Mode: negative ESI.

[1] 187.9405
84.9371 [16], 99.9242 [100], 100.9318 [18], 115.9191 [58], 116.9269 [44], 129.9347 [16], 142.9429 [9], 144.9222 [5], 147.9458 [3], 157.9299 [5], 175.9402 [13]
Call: Reads as inorganic or metal-containing ion. Confidence 0.80. RT = 521 s Collision energy 30.

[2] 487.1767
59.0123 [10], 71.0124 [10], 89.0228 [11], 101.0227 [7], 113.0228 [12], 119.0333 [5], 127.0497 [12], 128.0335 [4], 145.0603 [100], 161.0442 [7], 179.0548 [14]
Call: Small ions: 89.0228 C3H5O3-, 71.0124 C3H3O2-, 59.0123 C2H3O2-. Ranked ion formulas (unconfirmed): C17H31N2O14- (100% of fragment height). RT = 522 s Collision energy 30.

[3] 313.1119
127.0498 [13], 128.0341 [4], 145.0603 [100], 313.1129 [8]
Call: Ion formula probably C12H17N4O6-. Confidence 0.54. RT = 523 s Collision energy 30.
Peak formulas, by exact mass: 127.0498 = C5H7N2O2- (loss of C7H10N2O4); 128.0341 = C5H6NO3- (loss of C7H11N3O3); 145.0603 = C5H9N2O3- (loss of C7H8N2O3); 313.1129 = C12H17N4O6- precursor

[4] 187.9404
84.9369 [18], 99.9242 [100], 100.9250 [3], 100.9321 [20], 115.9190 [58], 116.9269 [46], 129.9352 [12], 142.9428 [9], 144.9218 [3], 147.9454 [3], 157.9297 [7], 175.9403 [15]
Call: Reads as inorganic or metal-containing ion. Confidence 0.80. RT = 524 s Collision energy 30.

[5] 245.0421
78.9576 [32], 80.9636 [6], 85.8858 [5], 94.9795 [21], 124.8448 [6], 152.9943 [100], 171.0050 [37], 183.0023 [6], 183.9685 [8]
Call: Ranked ion formulas (unconfirmed): C6H14O8P- (56% of fragment height). RT = 524 s Collision energy 30.

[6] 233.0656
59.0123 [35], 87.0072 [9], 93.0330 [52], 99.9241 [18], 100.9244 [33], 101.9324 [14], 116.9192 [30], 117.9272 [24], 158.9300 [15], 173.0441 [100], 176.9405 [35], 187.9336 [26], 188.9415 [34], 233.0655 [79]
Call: The ion is C9H13O7-. The spectrum may be mixed. RT = 525 s Collision energy 30.

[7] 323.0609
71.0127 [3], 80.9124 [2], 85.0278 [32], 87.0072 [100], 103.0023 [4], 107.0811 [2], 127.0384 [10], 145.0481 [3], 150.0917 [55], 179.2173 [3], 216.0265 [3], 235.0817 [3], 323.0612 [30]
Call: Ion C11H15O11-, likely [M-H]- of C11H16O11; structure open. Confidence 0.73. RT = 525 s Collision energy 30.
Peak formulas, by exact mass: 85.0278 = C4H5O2-; 87.0072 = C3H3O3-; 103.0023 = C3H3O4-; 127.0384 = C6H7O3- (loss of C5H8O8); 323.0612 = C11H15O11- precursor

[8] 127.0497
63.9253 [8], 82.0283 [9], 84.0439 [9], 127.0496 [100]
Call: Ion formula probably C5H7N2O2-. Possibly formed in the source. Confidence 0.52. RT = 526 s Collision energy 30.
Peak formulas, by exact mass: 82.0283 = C4H4NO- (loss of CH3NO); 84.0439 = C4H6NO- (loss of HNCO); 127.0496 = C5H7N2O2- precursor

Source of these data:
Mass spectrometer: Thermo Q Exactive Plus Orbitrap
Run type: pooled QC
Method: HILIC, negative mode
Run details: material: Jejunum
Title: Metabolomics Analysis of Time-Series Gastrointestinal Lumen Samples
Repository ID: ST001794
